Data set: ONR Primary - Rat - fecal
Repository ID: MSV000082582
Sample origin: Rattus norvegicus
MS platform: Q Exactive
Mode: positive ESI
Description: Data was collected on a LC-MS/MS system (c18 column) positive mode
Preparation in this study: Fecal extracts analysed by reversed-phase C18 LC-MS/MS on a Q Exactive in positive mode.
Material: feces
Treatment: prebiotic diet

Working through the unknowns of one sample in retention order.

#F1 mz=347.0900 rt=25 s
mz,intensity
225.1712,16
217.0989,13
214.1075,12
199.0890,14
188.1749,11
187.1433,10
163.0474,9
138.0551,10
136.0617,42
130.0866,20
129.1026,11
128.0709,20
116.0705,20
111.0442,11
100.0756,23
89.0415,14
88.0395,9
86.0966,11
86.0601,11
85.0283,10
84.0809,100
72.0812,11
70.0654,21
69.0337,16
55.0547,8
By mass alone: 138.0551 C7H8NO2+, 136.0617 C5H6N5+, 130.0866 C6H12NO2+, 129.1026 C6H13N2O+, 128.0709 C6H10NO2+, 116.0705 C5H10NO2+, 111.0442 C6H7O2+, 100.0756 C5H10NO+, 88.0395 C3H6NO2+, 86.0966 C5H12N+, 86.0601 C4H8NO+, 85.0283 C4H5O2+, 84.0809 C5H10N+, 72.0812 C4H10N+, 70.0654 C4H8N+, 69.0337 C4H5O+, 55.0547 C4H7+. Often a marker: 136.0617 (protonated adenine), 84.0809 (lysine or pipecolate immonium), 70.0654 (proline immonium); isomers are possible.

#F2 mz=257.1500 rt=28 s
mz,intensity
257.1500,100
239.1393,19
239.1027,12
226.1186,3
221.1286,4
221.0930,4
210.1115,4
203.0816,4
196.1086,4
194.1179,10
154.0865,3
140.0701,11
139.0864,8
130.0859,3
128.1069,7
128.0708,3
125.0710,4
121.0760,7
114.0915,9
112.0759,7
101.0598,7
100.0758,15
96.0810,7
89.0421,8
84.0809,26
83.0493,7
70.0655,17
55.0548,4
Best ion formula, uncertain: C12H21N2O4+. Confidence 0.53.
Assigned peaks: m/z 55.0548 C4H7+; m/z 70.0655 C4H8N+; m/z 83.0493 C5H7O+; m/z 84.0809 C5H10N+; m/z 96.0810 C6H10N+; m/z 100.0758 C5H10NO+; m/z 101.0598 C5H9O2+; m/z 112.0759 C6H10NO+; m/z 114.0915 C6H12NO+; m/z 121.0760 C7H9N2+; m/z 125.0710 C6H9N2O+; m/z 128.0708 C6H10NO2+; m/z 128.1069 C7H14NO+; m/z 130.0859 C6H12NO2+; m/z 139.0864 C7H11N2O+; m/z 140.0701 C7H10NO2+; m/z 154.0865 C8H12NO2+; m/z 194.1179 C11H16NO2+ (CH5NO2 lost); m/z 221.1286 C12H17N2O2+ (2 H2O lost); m/z 239.1393 C12H19N2O3+ (H2O lost); m/z 257.1500 C12H21N2O4+ precursor

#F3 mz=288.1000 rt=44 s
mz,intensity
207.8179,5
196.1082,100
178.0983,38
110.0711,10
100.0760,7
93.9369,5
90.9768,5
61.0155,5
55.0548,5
By mass alone: 110.0711 C5H8N3+, 100.0760 C5H10NO+, 55.0548 C4H7+.

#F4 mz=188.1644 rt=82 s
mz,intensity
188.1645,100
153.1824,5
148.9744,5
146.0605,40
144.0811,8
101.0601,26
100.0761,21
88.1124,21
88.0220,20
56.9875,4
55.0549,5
Best ion formula, uncertain: C10H22NO2+. The call may need more than this one scan.

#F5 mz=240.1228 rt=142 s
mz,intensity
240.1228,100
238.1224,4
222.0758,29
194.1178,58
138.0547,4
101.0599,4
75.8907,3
Best ion formula, uncertain: C12H18NO4+. Confidence 0.82.
Assigned peaks: m/z 101.0599 C5H9O2+; m/z 138.0547 C7H8NO2+; m/z 194.1178 C11H16NO2+ (CH2O2 lost); m/z 240.1228 C12H18NO4+ precursor
Chance of each structure for C12H17NO4 [M+H]+: CCC(C(=O)O)N1C(=O)C2CCCCC2C1=O (0.22); not listed (0.78)

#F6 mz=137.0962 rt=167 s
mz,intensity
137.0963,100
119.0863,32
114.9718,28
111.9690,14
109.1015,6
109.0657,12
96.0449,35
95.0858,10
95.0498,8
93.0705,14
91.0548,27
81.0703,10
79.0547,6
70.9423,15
The ion is C9H13O+. Confidence 1.00.
Assigned peaks: m/z 79.0547 C6H7+ (C3H6O lost); m/z 81.0703 C6H9+ (C3H4O lost); m/z 91.0548 C7H7+ (C2H6O lost); m/z 93.0705 C7H9+ (C2H4O lost); m/z 95.0498 C6H7O+ (C3H6 lost); m/z 95.0858 C7H11+ (C2H2O lost); m/z 109.0657 C7H9O+ (C2H4 lost); m/z 109.1015 C8H13+ (CO lost); m/z 119.0863 C9H11+ (H2O lost); m/z 137.0963 C9H13O+ precursor

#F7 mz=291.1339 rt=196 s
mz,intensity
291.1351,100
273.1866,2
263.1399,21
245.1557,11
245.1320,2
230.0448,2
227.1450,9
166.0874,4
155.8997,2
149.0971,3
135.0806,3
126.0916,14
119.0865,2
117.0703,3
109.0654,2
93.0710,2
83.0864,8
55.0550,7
The ion is C15H19N2O4+. A better scan would help confirm this. Confidence 0.97.
Assigned peaks: m/z 55.0550 C4H7+; m/z 83.0864 C6H11+; m/z 109.0654 C7H9O+; m/z 117.0703 C9H9+; m/z 119.0865 C9H11+; m/z 126.0916 C7H12NO+; m/z 135.0806 C9H11O+; m/z 149.0971 C10H13O+; m/z 166.0874 C9H12NO2+; m/z 263.1399 C14H19N2O3+ (CO lost); m/z 291.1351 C15H19N2O4+ precursor
Chance of each structure for C15H20N2O5 [M+H-H2O]+: Iprofenin, CC(C)c1ccc(NC(=O)CN(CC(=O)O)CC(=O)O)cc1 (0.23); not listed (0.77)

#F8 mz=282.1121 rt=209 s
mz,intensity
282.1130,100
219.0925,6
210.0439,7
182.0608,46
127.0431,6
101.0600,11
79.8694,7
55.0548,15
Formula candidates: C17H16NO3+ (58% of fragment height). Under C17H16NO3+: fragments: 182.0608 C12H8NO+, 101.0600 C5H9O2+, 55.0548 C4H7+.

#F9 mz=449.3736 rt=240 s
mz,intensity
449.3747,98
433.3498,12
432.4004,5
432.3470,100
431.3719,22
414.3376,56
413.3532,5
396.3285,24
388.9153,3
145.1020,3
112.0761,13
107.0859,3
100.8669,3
Ion C27H49N2O3+, likely [M+H]+ of C27H48N2O3; structure open. Confidence 0.87.
Assigned peaks: m/z 112.0761 C6H10NO+; m/z 413.3532 C27H45N2O+ (2 H2O lost); m/z 414.3376 C27H44NO2+ (H2O + NH3 lost); m/z 432.3470 C27H46NO3+ (NH3 lost); m/z 449.3747 C27H49N2O3+ precursor
Chance of each structure for C27H48N2O3 [M+H]+: CC(CCC(=O)NCCCN)C1CCC2C3CCC4CC(O)CCC4(C)C3CC(O)C12C (in silico) (0.10); CC(CCC(=O)NCCCN)C1CCC2C3C(O)CC4CCCCC4(C)C3CC(O)C12C (in silico) (0.09); not listed (0.81)

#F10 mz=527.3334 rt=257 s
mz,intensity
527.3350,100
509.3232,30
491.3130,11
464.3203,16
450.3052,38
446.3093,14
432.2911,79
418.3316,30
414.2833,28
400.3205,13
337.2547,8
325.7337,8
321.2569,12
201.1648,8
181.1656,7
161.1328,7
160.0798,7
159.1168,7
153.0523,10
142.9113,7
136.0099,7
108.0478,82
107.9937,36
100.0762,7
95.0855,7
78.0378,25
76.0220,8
Neutral losses: H2O to 509.3232, 2 H2O to 491.3130. By mass alone: 161.1328 C12H17+, 159.1168 C12H15+, 100.0762 C5H10NO+, 95.0855 C7H11+.

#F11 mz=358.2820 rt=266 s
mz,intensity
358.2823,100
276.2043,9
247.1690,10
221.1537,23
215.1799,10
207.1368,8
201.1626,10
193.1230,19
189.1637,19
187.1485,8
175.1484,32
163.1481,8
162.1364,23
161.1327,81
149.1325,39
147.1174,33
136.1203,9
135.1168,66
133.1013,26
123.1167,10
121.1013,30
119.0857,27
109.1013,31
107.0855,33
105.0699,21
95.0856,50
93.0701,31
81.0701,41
Best ion formula, uncertain: C24H37O2+. The selected precursor is its M+1 isotope peak. Confidence 0.86.

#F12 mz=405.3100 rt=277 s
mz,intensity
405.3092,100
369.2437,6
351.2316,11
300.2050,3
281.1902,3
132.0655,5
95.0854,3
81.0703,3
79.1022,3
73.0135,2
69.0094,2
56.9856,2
Best ion formula, uncertain: C22H42N2NaO3+. This ion alone may not settle the call.
